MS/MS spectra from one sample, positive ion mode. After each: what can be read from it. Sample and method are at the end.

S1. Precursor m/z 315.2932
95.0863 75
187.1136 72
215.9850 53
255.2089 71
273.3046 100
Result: Best ion formula, uncertain: C19H39O3+. A better scan would help confirm this. Elutes at 2400 s.

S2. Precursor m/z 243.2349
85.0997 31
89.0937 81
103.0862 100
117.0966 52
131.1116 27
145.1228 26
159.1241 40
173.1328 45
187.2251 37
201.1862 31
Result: Composition C15H31O2+; not identified further. A better scan would help confirm this. Some main peaks are unassigned, so the spectrum may be mixed. Elutes at 2403 s.

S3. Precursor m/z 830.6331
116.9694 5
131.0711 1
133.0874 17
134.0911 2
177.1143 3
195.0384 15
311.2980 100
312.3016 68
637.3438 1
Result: Assigned ions: 311.2980 C20H39O2+, 133.0874 C6H13O3+. Tentatively CCCCCCCCCCCCCCCCCC(=O)OCCOCCOCCOCCOCCOCCOCCOCCOCCOCCOCCOCCO or a related isomer (C42H84O14, [M+NH4]+). Elutes at 2410 s.
Structure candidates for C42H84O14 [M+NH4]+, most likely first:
  CCCCCCCCCCCCCCCCCC(=O)OCCOCCOCCOCCOCCOCCOCCOCCOCCOCCOCCOCCO, p=70%
  none of these, p=30%

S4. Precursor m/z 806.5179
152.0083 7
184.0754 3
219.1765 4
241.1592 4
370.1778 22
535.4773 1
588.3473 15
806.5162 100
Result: Tentatively CC(C)Cc1cc(Cn2c(=O)n(Cc3cc(CC(C)C)c(O)c(C(C)(C)C)c3)c(=O)n(Cc3cc(CC(C)C)c(O)c(C(C)(C)C)c3)c2=O)cc(C(C)(C)C)c1O or a related isomer (C48H69N3O6, [M+Na]+). Elutes at 2421 s.
Structure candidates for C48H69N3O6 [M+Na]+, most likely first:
  Irganox 3114, CC(C)(C)c1cc(Cn2c(=O)n(Cc3cc(C(C)(C)C)c(O)c(C(C)(C)C)c3)c(=O)n(Cc3cc(C(C)(C)C)c(O)c(C(C)(C)C)c3)c2=O)cc(C(C)(C)C)c1O, p=30%
  CC(C)Cc1cc(Cn2c(=O)n(Cc3cc(CC(C)C)c(O)c(C(C)(C)C)c3)c(=O)n(Cc3cc(CC(C)C)c(O)c(C(C)(C)C)c3)c2=O)cc(C(C)(C)C)c1O, p=3%
  none of these, p=67%

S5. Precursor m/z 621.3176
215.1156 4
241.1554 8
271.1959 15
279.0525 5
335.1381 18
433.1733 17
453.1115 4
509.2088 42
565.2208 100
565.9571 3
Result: Composition C33H51O7P2+; not identified further. A better scan would help confirm this. Some main peaks are unassigned, so the spectrum may be mixed. Elutes at 2435 s.

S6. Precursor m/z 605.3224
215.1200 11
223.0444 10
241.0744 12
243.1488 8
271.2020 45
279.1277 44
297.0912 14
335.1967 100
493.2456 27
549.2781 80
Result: Composition C33H51O6P2+; not identified further. A better scan would help confirm this. Elutes at 2462 s.

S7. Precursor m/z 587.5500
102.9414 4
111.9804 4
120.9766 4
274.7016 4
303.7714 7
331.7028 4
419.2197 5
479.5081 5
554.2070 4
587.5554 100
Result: Reads as inorganic or metal-containing ion. Elutes at 2467 s.

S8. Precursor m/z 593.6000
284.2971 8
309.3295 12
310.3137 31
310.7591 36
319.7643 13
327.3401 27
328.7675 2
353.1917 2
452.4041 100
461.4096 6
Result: Assigned ions: 327.3401 C20H43N2O+, 310.3137 C20H40NO+, 309.3295 C20H41N2+. Best ion formula, uncertain: C38H77N2O2+. Some main peaks are unassigned, so the spectrum may be mixed. Elutes at 2481 s.

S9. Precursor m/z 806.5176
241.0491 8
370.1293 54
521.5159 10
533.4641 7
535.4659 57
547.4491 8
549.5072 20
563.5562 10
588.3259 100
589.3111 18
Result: Likely formula C48H69N3O6 ([M+Na]+, ion C48H69N3NaO6+). Class: Benzene and substituted derivatives. A better scan would help confirm this. Elutes at 2486 s.
Structure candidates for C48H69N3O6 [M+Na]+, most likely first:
  Irganox 3114, CC(C)(C)c1cc(Cn2c(=O)n(Cc3cc(C(C)(C)C)c(O)c(C(C)(C)C)c3)c(=O)n(Cc3cc(C(C)(C)C)c(O)c(C(C)(C)C)c3)c2=O)cc(C(C)(C)C)c1O, p=30%
  none of these, p=70%

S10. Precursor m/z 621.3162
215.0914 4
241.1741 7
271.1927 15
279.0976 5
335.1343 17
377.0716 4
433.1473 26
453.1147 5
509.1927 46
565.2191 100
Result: Composition C33H51O7P2+; not identified further. A better scan would help confirm this. Some main peaks are unassigned, so the spectrum may be mixed. Elutes at 2500 s.

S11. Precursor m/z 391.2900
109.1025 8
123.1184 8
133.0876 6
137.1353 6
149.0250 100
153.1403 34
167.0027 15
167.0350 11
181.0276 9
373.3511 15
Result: Likely formula C24H38O4 ([M+H]+, ion C24H39O4+). Class: Benzene and substituted derivatives. A better scan would help confirm this. Elutes at 2516 s.

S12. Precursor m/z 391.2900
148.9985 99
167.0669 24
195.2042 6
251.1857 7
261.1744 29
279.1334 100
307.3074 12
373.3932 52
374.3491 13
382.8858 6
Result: Best ion formula, uncertain: C24H39O4+. A better scan would help confirm this. Some main peaks are unassigned, so the spectrum may be mixed. Elutes at 2518 s.

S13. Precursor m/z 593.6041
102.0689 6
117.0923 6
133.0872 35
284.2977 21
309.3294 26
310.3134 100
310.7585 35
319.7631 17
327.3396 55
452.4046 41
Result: Main product ions: 327.3396 C20H43N2O+, 310.3134 C20H40NO+, 309.3294 C20H41N2+, 284.2977 C18H38NO+, 117.0923 C6H13O2+. Tentatively CCCCCCCCCCCCCCCCCC(=O)NCCNC(=O)CCCCCCCCCCCCCCCCC or a related isomer (C38H76N2O2, [M+H]+). Elutes at 2540 s.
Structure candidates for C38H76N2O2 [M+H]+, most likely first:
  CCCCCCCCCCCCCCCCCC(=O)NCCNC(=O)CCCCCCCCCCCCCCCCC, p=38%
  none of these, p=62%

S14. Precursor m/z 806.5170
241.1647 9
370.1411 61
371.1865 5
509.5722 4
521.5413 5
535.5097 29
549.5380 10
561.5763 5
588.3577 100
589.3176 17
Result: Likely formula C48H69N3O6 ([M+Na]+, ion C48H69N3NaO6+). A better scan would help confirm this. Elutes at 2547 s.
Structure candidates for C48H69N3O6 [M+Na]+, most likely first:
  Irganox 3114, CC(C)(C)c1cc(Cn2c(=O)n(Cc3cc(C(C)(C)C)c(O)c(C(C)(C)C)c3)c(=O)n(Cc3cc(C(C)(C)C)c(O)c(C(C)(C)C)c3)c2=O)cc(C(C)(C)C)c1O, p=30%
  none of these, p=70%

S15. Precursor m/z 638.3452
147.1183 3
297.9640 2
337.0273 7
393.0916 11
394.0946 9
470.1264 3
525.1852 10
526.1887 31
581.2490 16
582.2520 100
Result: Best ion formula, uncertain: C33H54NO7P2+. This ion alone may not settle the call. Some main peaks are unassigned, so the spectrum may be mixed. Elutes at 2550 s.

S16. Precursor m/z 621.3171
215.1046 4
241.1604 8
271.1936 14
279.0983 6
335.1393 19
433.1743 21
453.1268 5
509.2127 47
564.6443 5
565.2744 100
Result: Composition C33H51O7P2+; not identified further. A better scan would help confirm this. Some main peaks are unassigned, so the spectrum may be mixed. Elutes at 2561 s.

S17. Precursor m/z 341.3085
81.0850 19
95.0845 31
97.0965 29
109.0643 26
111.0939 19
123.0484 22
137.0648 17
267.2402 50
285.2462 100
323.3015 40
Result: Neutral losses: C4H8 to 285.2462. Best ion formula, uncertain: C21H41O3+. Elutes at 2565 s.

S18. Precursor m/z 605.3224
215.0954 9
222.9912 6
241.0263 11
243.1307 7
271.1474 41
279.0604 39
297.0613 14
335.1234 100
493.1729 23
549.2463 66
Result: Composition C33H51O6P2+; not identified further. A better scan would help confirm this. Some main peaks are unassigned, so the spectrum may be mixed. Elutes at 2587 s.

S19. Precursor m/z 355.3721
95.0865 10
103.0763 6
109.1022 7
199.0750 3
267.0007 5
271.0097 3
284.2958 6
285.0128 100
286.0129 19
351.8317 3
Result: Reads as siloxane background ion. Elutes at 2587 s.

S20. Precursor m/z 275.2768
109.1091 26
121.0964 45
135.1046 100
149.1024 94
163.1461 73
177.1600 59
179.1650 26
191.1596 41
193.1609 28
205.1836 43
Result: Composition C20H35+; not identified further. A better scan would help confirm this. Some main peaks are unassigned, so the spectrum may be mixed. Elutes at 2596 s.

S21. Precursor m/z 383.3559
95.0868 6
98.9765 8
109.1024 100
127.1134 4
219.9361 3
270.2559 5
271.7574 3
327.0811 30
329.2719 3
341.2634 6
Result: Best ion formula, uncertain: C24H47O3+. A better scan would help confirm this. Elutes at 2601 s.

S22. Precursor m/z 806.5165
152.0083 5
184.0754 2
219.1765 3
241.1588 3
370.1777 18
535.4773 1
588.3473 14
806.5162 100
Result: Fragments: 370.1777 C18H25N3NaO4+, 219.1765 C15H23O+, 184.0754 C10H11NNaO+, 152.0083 C3H3N3NaO3+. Tentatively CC(C)Cc1cc(Cn2c(=O)n(Cc3cc(CC(C)C)c(O)c(C(C)(C)C)c3)c(=O)n(Cc3cc(CC(C)C)c(O)c(C(C)(C)C)c3)c2=O)cc(C(C)(C)C)c1O or a related isomer (C48H69N3O6, [M+Na]+). Elutes at 2613 s.
Structure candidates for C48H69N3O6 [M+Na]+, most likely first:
  Irganox 3114, CC(C)(C)c1cc(Cn2c(=O)n(Cc3cc(C(C)(C)C)c(O)c(C(C)(C)C)c3)c(=O)n(Cc3cc(C(C)(C)C)c(O)c(C(C)(C)C)c3)c2=O)cc(C(C)(C)C)c1O, p=30%
  CC(C)Cc1cc(Cn2c(=O)n(Cc3cc(CC(C)C)c(O)c(C(C)(C)C)c3)c(=O)n(Cc3cc(CC(C)C)c(O)c(C(C)(C)C)c3)c2=O)cc(C(C)(C)C)c1O, p=3%
  none of these, p=67%

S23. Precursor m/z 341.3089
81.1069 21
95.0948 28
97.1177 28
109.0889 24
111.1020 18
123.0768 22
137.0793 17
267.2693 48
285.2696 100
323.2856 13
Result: Composition C21H41O3+; not identified further. A better scan would help confirm this. Some main peaks are unassigned, so the spectrum may be mixed. Elutes at 2631 s.

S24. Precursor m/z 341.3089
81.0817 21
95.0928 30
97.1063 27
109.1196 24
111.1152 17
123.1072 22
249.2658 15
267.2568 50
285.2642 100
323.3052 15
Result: Composition C21H41O3+; not identified further. A better scan would help confirm this. Some main peaks are unassigned, so the spectrum may be mixed. Elutes at 2633 s.

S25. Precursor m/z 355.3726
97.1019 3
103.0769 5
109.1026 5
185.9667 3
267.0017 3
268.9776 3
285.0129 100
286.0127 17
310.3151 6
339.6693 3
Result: Reads as siloxane background ion. Elutes at 2655 s.

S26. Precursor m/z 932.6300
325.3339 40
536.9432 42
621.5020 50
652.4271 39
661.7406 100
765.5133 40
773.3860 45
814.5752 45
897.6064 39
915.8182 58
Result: Fragments: 652.4271 C32H63NO10P+, 621.5020 C34H69O9+. Best ion formula, uncertain: C49H91NO13P+. Elutes at 2661 s.

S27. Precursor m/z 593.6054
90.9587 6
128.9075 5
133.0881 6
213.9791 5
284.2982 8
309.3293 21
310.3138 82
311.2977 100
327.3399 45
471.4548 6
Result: Best ion formula, uncertain: C38H77N2O2+. A better scan would help confirm this. Elutes at 2666 s.
Structure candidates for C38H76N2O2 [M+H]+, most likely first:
  CCCCCCCCCCCCCCCCCC(=O)NCCNC(=O)CCCCCCCCCCCCCCCCC, p=42%
  CC(C)CCCCCCCCCCCCCCC(=O)NCCNC(=O)CCCCCCCCCCCCCCC(C)C, p=7%
  none of these, p=51%

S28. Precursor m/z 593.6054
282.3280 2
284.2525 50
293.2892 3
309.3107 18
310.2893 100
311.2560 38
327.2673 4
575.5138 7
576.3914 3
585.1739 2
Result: Tentatively CCCCCCCCCCCCCCCCCC(=O)NCCNC(=O)CCCCCCCCCCCCCCCCC or a related isomer (C38H76N2O2, [M+H]+). A better scan would help confirm this. Elutes at 2668 s.
Structure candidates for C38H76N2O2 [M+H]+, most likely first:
  CCCCCCCCCCCCCCCCCC(=O)NCCNC(=O)CCCCCCCCCCCCCCCCC, p=51%
  CC(C)CCCCCCCCCCCCCCC(=O)NCCNC(=O)CCCCCCCCCCCCCCC(C)C, p=7%
  none of these, p=42%

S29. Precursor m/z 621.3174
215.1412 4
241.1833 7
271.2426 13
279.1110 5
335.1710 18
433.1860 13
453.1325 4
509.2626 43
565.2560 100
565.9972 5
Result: Neutral losses: C4H8 to 565.2560. Likely formula C33H50O7P2 ([M+H]+, ion C33H51O7P2+). Class: Benzene and substituted derivatives. A better scan would help confirm this. Elutes at 2691 s.
Structure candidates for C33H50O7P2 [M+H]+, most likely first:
  CC(C)(C)c1ccc(OP2OCC3(CO2)COP(=O)(Oc2ccc(C(C)(C)C)cc2C(C)(C)C)OC3)c(C(C)(C)C)c1, p=29%
  CC(C)(C)c1ccc(OP2(=O)OCC3(CO2)COP(=O)(c2ccc(C(C)(C)C)cc2C(C)(C)C)OC3)c(C(C)(C)C)c1 (in silico), p=3%
  none of these, p=68%

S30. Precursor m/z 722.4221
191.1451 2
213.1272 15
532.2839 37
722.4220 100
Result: Fragments: 532.2839 C29H39N3NaO5+, 213.1272 C13H18NaO+, 191.1451 C13H19O+. Likely formula C42H57N3O6 ([M+Na]+, ion C42H57N3NaO6+). Elutes at 2709 s.
Structure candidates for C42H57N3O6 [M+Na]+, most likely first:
  Antioxidant TH-1790, Cc1cc(C(C)(C)C)c(O)c(C)c1Cn1c(=O)n(Cc2c(C)cc(C(C)(C)C)c(O)c2C)c(=O)n(Cc2c(C)cc(C(C)(C)C)c(O)c2C)c1=O, p=30%
  CCc1cc(Cn2c(=O)n(Cc3cc(CC)c(O)c(C(C)(C)C)c3)c(=O)n(Cc3cc(CC)c(O)c(C(C)(C)C)c3)c2=O)cc(C(C)(C)C)c1O, p=4%
  CC(C)c1cc(Cn2c(=O)n(Cc3cc(C(C)C)c(O)c(C(C)C)c3)c(=O)n(Cc3cc(C(C)C)c(O)c(C(C)C)c3)c2=O)cc(C(C)C)c1O, p=4%
  none of these, p=62%

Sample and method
Sample origin: Mus musculus
MS platform: LTQ Orbitrap Velos
Preparation in this study: Lipid extraction from about 2x10^5 dendritic cells; LC-MS in positive ion mode on an LTQ Orbitrap Velos.
Study design: Lipidomics of mouse dendritic cells infected with wild-type West Nile virus (NY strain), compared with mock-inoculated and untreated cells. Cells were sampled over a time course from 0 to 24 hours with two biological replicates per condition.
Sample metadata: method: lipidomics, positive mode, LTQ Orbitrap Velos; treatment: mock inoculum; material: dendritic cells; time: 24 h
Data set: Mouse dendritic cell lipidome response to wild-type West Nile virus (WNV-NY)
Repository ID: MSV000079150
